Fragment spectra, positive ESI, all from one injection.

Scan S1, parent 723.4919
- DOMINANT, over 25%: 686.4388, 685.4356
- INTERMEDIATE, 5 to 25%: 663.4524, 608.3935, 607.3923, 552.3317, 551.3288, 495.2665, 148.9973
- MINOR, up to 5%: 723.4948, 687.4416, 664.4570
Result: Best ion formula, uncertain: C39H73NaO8P+. This scan alone may not settle the call. Much of the strong signal is not assigned to this ion. Retention time: 711 s.

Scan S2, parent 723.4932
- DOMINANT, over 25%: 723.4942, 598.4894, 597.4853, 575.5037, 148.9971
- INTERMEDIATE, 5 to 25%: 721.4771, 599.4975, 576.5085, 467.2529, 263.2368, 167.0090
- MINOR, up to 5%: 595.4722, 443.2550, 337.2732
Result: [M+Na]+ of C39H73O8P; a weak lead is CCCCCC=CCC=CCCCCCCCC(=O)OCC(COP(=O)(O)OCC)OC(=O)CCCCCCCCCCCCCCC or something close to it. Likely class: Glycerophospholipids. Estimated probability 0.53. Retention time: 782 s.
Chance of each structure for C39H73O8P [M+Na]+: 0.30 1-palmitoyl-2-linoleoyl-glycero-3-phosphoethanol, CCCCCC=CCC=CCCCCCCCC(=O)OC(COC(=O)CCCCCCCCCCCCCCC)COP(=O)(O)OCC; 0.20 CCCCCC=CCC=CCCCCCCCC(=O)OCC(COP(=O)(O)OCC)OC(=O)CCCCCCCCCCCCCCC; 0.04 CCCCCC=CCC=CCCCCCCCC(=O)OC(COC(=O)C(C)CCCCCCCCCCCCC)COP(=O)(O)OCC; 0.46 other
Peak assignments: 148.9971 C2H7NaO4P+; 263.2368 C18H31O+; 467.2529 C23H41NaO6P+; 723.4942 precursor

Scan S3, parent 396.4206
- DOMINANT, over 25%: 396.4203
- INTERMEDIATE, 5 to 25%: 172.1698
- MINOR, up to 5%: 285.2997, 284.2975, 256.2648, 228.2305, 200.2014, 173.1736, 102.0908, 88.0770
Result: [M+H]+ of C26H53NO; a weak lead is N-octyloctadecanamide, CCCCCCCCCCCCCCCCCC(=O)NCCCCCCCC or something close to it. Likely class: Fatty Acyls. Estimated probability 0.52. Retention time: 652 s.
Chance of each structure for C26H53NO [M+H]+: 0.13 N-octyloctadecanamide, CCCCCCCCCCCCCCCCCC(=O)NCCCCCCCC; 0.12 N-hexadecyldecanamide, CCCCCCCCCCCCCCCCNC(=O)CCCCCCCCC; 0.07 16-methyl-N-octylheptadecanamide, CCCCCCCCNC(=O)CCCCCCCCCCCCCCC(C)C; 0.04 N,N-dioctyldecanamide, CCCCCCCCCC(=O)N(CCCCCCCC)CCCCCCCC; 0.64 other
Peak assignments: 102.0908 C5H12NO+; 172.1698 C10H22NO+; 200.2014 C12H26NO+; 256.2648 C16H34NO+; 396.4203 precursor

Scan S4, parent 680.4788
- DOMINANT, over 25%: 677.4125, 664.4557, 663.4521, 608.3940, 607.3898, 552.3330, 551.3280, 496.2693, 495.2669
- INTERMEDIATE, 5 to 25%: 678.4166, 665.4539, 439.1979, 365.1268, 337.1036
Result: [M+NH4]+ of C42H63O4P, probably Tris(2,4-di-tert-butylphenyl)phosphate, CC(C)(C)c1ccc(OP(=O)(Oc2ccc(C(C)(C)C)cc2C(C)(C)C)Oc2ccc(C(C)(C)C)cc2C(C)(C)C)c(C(C)(C)C)c1. Likely class: Organic phosphoric acids and derivatives. Estimated probability 0.79. Retention time: 713 s.
Chance of each structure for C42H63O4P [M+NH4]+: 0.79 Tris(2,4-di-tert-butylphenyl)phosphate, CC(C)(C)c1ccc(OP(=O)(Oc2ccc(C(C)(C)C)cc2C(C)(C)C)Oc2ccc(C(C)(C)C)cc2C(C)(C)C)c(C(C)(C)C)c1; 0.21 other
Peak assignments: 495.2669 C30H40O4P+; 551.3280 C34H48O4P+; 607.3898 C38H56O4P+ (C4H11N lost); 663.4521 C42H64O4P+ (NH3 lost)

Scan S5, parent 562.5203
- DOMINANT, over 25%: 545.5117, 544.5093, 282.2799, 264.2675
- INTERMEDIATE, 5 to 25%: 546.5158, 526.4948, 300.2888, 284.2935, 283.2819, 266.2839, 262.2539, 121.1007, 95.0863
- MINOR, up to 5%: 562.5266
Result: Tentatively the lipid Cer 36:3;O2 (C36H67NO3, [M+H]+). Estimated probability 0.55. Retention time: 648 s.
Peak assignments: 95.0863 C7H11+; 121.1007 C9H13+; 262.2539 C18H32N+; 264.2675 C18H34N+; 266.2839 C18H36N+; 282.2799 C18H36NO+; 284.2935 C18H38NO+; 300.2888 C18H38NO2+; 544.5093 C36H66NO2+ (H2O lost)

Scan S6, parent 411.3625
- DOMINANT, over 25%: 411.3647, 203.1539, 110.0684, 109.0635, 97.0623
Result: Ion formula C29H47O+; adduct and structure open. This scan alone may not settle the call. Retention time: 652 s.

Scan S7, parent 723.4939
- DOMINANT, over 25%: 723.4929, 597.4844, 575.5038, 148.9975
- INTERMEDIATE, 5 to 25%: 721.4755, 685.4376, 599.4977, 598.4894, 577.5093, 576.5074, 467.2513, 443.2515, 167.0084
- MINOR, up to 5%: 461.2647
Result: [M+Na]+ of C39H73O8P; a weak lead is CCCCCC=CCC=CCCCCCCCC(=O)OCC(COP(=O)(O)OCC)OC(=O)CCCCCCCCCCCCCCC or something close to it. Likely class: Glycerophospholipids. Estimated probability 0.53. Retention time: 737 s.
Chance of each structure for C39H73O8P [M+Na]+: 0.30 1-palmitoyl-2-linoleoyl-glycero-3-phosphoethanol, CCCCCC=CCC=CCCCCCCCC(=O)OC(COC(=O)CCCCCCCCCCCCCCC)COP(=O)(O)OCC; 0.20 CCCCCC=CCC=CCCCCCCCC(=O)OCC(COP(=O)(O)OCC)OC(=O)CCCCCCCCCCCCCCC; 0.04 CCCCCC=CCC=CCCCCCCCC(=O)OC(COC(=O)C(C)CCCCCCCCCCCCC)COP(=O)(O)OCC; 0.46 other
Peak assignments: 148.9975 C2H7NaO4P+; 167.0084 C2H9NaO5P+; 443.2515 C21H41NaO6P+; 467.2513 C23H41NaO6P+; 599.4977 C37H68NaO4+; 723.4929 precursor

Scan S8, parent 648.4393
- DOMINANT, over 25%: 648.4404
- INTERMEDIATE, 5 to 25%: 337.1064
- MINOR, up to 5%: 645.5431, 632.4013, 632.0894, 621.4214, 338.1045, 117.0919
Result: Best ion formula, uncertain: C39H63NNaO3S+. This scan alone may not settle the call. Retention time: 691 s.

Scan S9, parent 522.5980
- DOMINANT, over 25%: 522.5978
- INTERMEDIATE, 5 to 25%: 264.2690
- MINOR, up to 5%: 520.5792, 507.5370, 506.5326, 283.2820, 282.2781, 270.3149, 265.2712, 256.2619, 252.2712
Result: Ion formula C36H76N+; adduct and structure open. This scan alone may not settle the call. Retention time: 685 s.

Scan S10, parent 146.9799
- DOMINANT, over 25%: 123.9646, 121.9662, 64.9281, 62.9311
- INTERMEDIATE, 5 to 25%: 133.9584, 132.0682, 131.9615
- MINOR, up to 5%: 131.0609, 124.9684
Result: Reads as inorganic or metal-containing ion. Estimated probability 0.80. Retention time: 788 s.

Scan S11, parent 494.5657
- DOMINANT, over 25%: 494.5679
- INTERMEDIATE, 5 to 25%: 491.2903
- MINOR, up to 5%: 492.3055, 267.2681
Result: Best ion formula, uncertain: C34H72N+. Retention time: 684 s.

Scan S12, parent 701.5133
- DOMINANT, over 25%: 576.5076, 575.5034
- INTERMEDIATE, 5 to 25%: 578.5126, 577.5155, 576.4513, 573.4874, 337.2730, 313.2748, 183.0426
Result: [M+H]+ of C39H73O8P; a weak lead is 1-palmitoyl-2-linoleoyl-glycero-3-phosphoethanol, CCCCCC=CCC=CCCCCCCCC(=O)OC(COC(=O)CCCCCCCCCCCCCCC)COP(=O)(O)OCC or something close to it. Likely class: Glycerophospholipids. Estimated probability 0.54. Retention time: 726 s.
Chance of each structure for C39H73O8P [M+H]+: 0.54 1-palmitoyl-2-linoleoyl-glycero-3-phosphoethanol, CCCCCC=CCC=CCCCCCCCC(=O)OC(COC(=O)CCCCCCCCCCCCCCC)COP(=O)(O)OCC; 0.13 CCCCCC=CCC=CCCCCCCCC(=O)OCC(COP(=O)(O)OCC)OC(=O)CCCCCCCCCCCCCCC; 0.03 CCCCCC=CCC=CCCCCCCCC(=O)OC(COC(=O)C(C)CCCCCCCCCCCCC)COP(=O)(O)OCC; 0.30 other
Peak assignments: 183.0426 C5H12O5P+; 313.2748 C19H37O3+; 337.2730 C21H37O3+; 573.4874 C37H65O4+; 575.5034 C37H67O4+

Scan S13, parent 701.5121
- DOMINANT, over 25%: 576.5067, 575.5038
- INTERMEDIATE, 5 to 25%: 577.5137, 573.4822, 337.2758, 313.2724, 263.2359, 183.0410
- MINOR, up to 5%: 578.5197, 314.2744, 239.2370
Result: [M+H]+ of C39H73O8P; a weak lead is 1-palmitoyl-2-linoleoyl-glycero-3-phosphoethanol, CCCCCC=CCC=CCCCCCCCC(=O)OC(COC(=O)CCCCCCCCCCCCCCC)COP(=O)(O)OCC or something close to it. Likely class: Glycerophospholipids. Estimated probability 0.55. Retention time: 683 s.
Chance of each structure for C39H73O8P [M+H]+: 0.55 1-palmitoyl-2-linoleoyl-glycero-3-phosphoethanol, CCCCCC=CCC=CCCCCCCCC(=O)OC(COC(=O)CCCCCCCCCCCCCCC)COP(=O)(O)OCC; 0.13 CCCCCC=CCC=CCCCCCCCC(=O)OCC(COP(=O)(O)OCC)OC(=O)CCCCCCCCCCCCCCC; 0.03 CCCCCC=CCC=CCCCCCCCC(=O)OC(COC(=O)C(C)CCCCCCCCCCCCC)COP(=O)(O)OCC; 0.29 other
Peak assignments: 183.0410 C5H12O5P+; 239.2370 C16H31O+; 263.2359 C18H31O+; 313.2724 C19H37O3+; 575.5038 C37H67O4+

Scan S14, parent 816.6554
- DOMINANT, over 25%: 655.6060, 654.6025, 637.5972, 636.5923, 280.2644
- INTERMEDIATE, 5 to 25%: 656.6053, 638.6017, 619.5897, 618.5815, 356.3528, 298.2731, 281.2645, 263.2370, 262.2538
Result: Tentatively the lipid HexCer 40:1;O4 (C46H89NO10, [M+H]+). Estimated probability 0.67. Retention time: 682 s.
Peak assignments: 262.2538 C18H32N+; 263.2370 C18H31O+; 280.2644 C18H34NO+; 298.2731 C18H36NO2+; 356.3528 C22H46NO2+; 618.5815 C40H76NO3+; 636.5923 C40H78NO4+; 654.6025 C40H80NO5+; 655.6060 C44H79O3+

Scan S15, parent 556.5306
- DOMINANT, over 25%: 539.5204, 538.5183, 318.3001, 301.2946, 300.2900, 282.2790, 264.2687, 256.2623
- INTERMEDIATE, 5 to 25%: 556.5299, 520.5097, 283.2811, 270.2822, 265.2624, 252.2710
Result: Likely the lipid Cer 34:0;O3 (C34H69NO4, [M+H]+). Estimated probability 0.80. Retention time: 660 s.
Peak assignments: 256.2623 C16H34NO+; 264.2687 C18H34N+; 282.2790 C18H36NO+; 300.2900 C18H38NO2+; 318.3001 C18H40NO3+; 520.5097 C34H66NO2+ (2 H2O lost); 538.5183 C34H68NO3+ (H2O lost); 556.5299 precursor

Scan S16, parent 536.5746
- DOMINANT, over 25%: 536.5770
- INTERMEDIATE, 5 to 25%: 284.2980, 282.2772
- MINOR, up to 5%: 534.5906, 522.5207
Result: Best ion formula, uncertain: C36H74NO+. This scan alone may not settle the call. Retention time: 703 s.

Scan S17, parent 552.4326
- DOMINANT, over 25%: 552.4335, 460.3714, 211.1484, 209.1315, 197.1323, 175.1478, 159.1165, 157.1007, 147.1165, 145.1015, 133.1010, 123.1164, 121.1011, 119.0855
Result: Fragments with one fitting formula: 159.1165 C12H15+, 157.1007 C12H13+, 147.1165 C11H15+, 145.1015 C11H13+, 133.1010 C10H13+, 123.1164 C9H15+, 121.1011 C9H13+, 119.0855 C9H11+. Formula: undetermined. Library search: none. Retention time: 670 s.

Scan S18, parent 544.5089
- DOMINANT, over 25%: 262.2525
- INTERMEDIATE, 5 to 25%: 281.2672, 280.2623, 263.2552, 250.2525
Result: Ranked ion formulas (unconfirmed): C36H66NO2+, score 0.76. Assuming C36H66NO2+: main product ions: 280.2623 C18H34NO+, 262.2525 C18H32N+, 250.2525 C17H32N+. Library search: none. Retention time: 663 s.

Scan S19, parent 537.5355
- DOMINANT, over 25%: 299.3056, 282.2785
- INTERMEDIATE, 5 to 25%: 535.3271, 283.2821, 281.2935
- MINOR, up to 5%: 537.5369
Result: [M+H]+ of C34H68N2O2; a weak lead is N-[2-(hexadecanoylamino)ethyl]hexadecanamide, CCCCCCCCCCCCCCCC(=O)NCCNC(=O)CCCCCCCCCCCCCCC or something close to it. Likely class: Fatty Acyls. This scan alone may not settle the call. Estimated probability 0.60. Retention time: 719 s.
Chance of each structure for C34H68N2O2 [M+H]+: 0.60 N-[2-(hexadecanoylamino)ethyl]hexadecanamide, CCCCCCCCCCCCCCCC(=O)NCCNC(=O)CCCCCCCCCCCCCCC; 0.40 other
Peak assignments: 282.2785 C18H36NO+; 299.3056 C18H39N2O+; 537.5369 precursor

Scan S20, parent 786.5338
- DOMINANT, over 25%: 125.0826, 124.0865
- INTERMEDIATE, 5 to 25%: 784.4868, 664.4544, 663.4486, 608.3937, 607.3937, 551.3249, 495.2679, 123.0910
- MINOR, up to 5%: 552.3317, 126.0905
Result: Fragments with one fitting formula: 124.0865 C6H10N3+, 123.0910 C7H11N2+. Formula: undetermined. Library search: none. Retention time: 713 s.

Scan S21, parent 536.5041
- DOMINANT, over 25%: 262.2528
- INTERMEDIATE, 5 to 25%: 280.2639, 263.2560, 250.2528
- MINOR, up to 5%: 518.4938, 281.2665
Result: Tentatively the lipid Cer 34:2;O2 (C34H65NO3, [M+H]+). Estimated probability 0.54. Retention time: 658 s.
Peak assignments: 250.2528 C17H32N+; 262.2528 C18H32N+; 280.2639 C18H34NO+; 518.4938 C34H64NO2+ (H2O lost)

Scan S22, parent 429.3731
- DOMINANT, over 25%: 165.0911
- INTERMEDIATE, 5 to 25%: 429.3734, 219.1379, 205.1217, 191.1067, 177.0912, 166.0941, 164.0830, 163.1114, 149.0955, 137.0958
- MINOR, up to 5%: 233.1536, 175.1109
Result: Likely formula C29H48O2 ([M+H]+, ion C29H49O2+). Likely class: Prenol lipids. Estimated probability 0.74. Retention time: 670 s.
Chance of each structure for C29H48O2 [M+H]+: 0.30 C=C(C)CCCC(C)CCCC(C)CCCC1(C)CCc2c(C)c(O)c(C)c(C)c2O1; 0.03 C=C(C)C(CCC(C)CCCC(C)C)CCC1(C)CCc2c(C)c(O)c(C)c(C)c2O1; 0.67 other
Peak assignments: 137.0958 C9H13O+; 149.0955 C10H13O+; 163.1114 C11H15O+; 164.0830 C10H12O2+•; 165.0911 C10H13O2+; 175.1109 C12H15O+; 177.0912 C11H13O2+; 191.1067 C12H15O2+; 205.1217 C13H17O2+; 219.1379 C14H19O2+; 233.1536 C15H21O2+; 429.3734 precursor

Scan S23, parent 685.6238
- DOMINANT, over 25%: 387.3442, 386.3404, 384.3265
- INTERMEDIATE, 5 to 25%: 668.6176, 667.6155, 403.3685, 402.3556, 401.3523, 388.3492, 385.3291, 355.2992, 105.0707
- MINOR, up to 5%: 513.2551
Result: Best ion formula, uncertain: C44H81N2O3+. Estimated probability 0.59. Retention time: 667 s.
Chance of each structure for C44H80N2O3 [M+H]+: 0.26 CCCCCCCCCCCCCCCCCC(=O)NCc1cccc(CNC(=O)CCCCCCCCCCC(O)CCCCCC)c1; 0.74 other
Peak assignments: 105.0707 C8H9+; 355.2992 C25H39O+; 384.3265 C26H42NO+; 386.3404 C26H44NO+; 401.3523 C26H45N2O+; 403.3685 C26H47N2O+; 667.6155 C44H79N2O2+ (H2O lost)

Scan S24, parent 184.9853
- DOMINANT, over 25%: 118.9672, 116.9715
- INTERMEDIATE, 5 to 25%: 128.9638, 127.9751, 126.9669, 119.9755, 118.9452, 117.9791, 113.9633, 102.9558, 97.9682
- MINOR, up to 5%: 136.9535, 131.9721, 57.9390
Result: Reads as inorganic or metal-containing ion. Estimated probability 0.80. Retention time: 794 s.

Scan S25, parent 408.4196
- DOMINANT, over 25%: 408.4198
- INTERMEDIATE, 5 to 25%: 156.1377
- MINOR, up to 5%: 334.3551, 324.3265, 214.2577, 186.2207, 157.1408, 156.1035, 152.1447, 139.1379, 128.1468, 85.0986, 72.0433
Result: Best ion formula, uncertain: C27H54NO+. This scan alone may not settle the call. Estimated probability 0.71. Retention time: 662 s.
Peak assignments: 156.1377 C9H18NO+; 186.2207 C12H28N+; 324.3265 C21H42NO+ (C6H12 lost); 408.4198 precursor

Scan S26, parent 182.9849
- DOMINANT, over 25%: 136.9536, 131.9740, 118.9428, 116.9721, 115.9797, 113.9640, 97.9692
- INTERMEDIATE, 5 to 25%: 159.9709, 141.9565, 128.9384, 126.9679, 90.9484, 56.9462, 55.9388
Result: Reads as inorganic or metal-containing ion. Estimated probability 0.80. Retention time: 808 s.

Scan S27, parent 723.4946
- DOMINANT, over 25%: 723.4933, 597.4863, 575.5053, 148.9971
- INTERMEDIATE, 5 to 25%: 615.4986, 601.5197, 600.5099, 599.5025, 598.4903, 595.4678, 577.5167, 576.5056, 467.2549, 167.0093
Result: [M+Na]+ of C39H73O8P; a weak lead is CCCCCC=CCC=CCCCCCCCC(=O)OCC(COP(=O)(O)OCC)OC(=O)CCCCCCCCCCCCCCC or something close to it. Likely class: Glycerophospholipids. Estimated probability 0.53. Retention time: 684 s.
Chance of each structure for C39H73O8P [M+Na]+: 0.30 1-palmitoyl-2-linoleoyl-glycero-3-phosphoethanol, CCCCCC=CCC=CCCCCCCCC(=O)OC(COC(=O)CCCCCCCCCCCCCCC)COP(=O)(O)OCC; 0.20 CCCCCC=CCC=CCCCCCCCC(=O)OCC(COP(=O)(O)OCC)OC(=O)CCCCCCCCCCCCCCC; 0.04 CCCCCC=CCC=CCCCCCCCC(=O)OC(COC(=O)C(C)CCCCCCCCCCCCC)COP(=O)(O)OCC; 0.46 other
Peak assignments: 148.9971 C2H7NaO4P+; 467.2549 C23H41NaO6P+; 575.5053 C37H67O4+; 599.5025 C37H68NaO4+; 601.5197 C37H70NaO4+; 723.4933 precursor

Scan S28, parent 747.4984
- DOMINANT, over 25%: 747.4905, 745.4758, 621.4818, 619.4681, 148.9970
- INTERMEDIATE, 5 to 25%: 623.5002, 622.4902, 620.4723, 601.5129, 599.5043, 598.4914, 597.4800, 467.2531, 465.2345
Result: Likely formula C41H73O8P ([M+Na]+, ion C41H73NaO8P+). Retention time: 776 s.

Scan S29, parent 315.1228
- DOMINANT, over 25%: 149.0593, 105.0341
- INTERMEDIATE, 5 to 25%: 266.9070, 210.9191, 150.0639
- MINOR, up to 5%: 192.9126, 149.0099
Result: [M+H]+ of C18H18O5; probably Diethylene glycol dibenzoate, O=C(OCCOCCOC(=O)c1ccccc1)c1ccccc1 or a near isomer. Estimated probability 0.88. Retention time: 817 s.
Chance of each structure for C18H18O5 [M+H]+: 0.42 Diethylene glycol dibenzoate, O=C(OCCOCCOC(=O)c1ccccc1)c1ccccc1; 0.58 other
Peak assignments: 105.0341 C7H5O+; 149.0593 C9H9O2+

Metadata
Source given for the study: food metagenome
Acquired on: maXis
Material: food and beverage
Method: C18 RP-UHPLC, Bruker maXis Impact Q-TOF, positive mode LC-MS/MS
Extract: ethanol
Data set: Global Foodomics dataset 3500
Tags: food
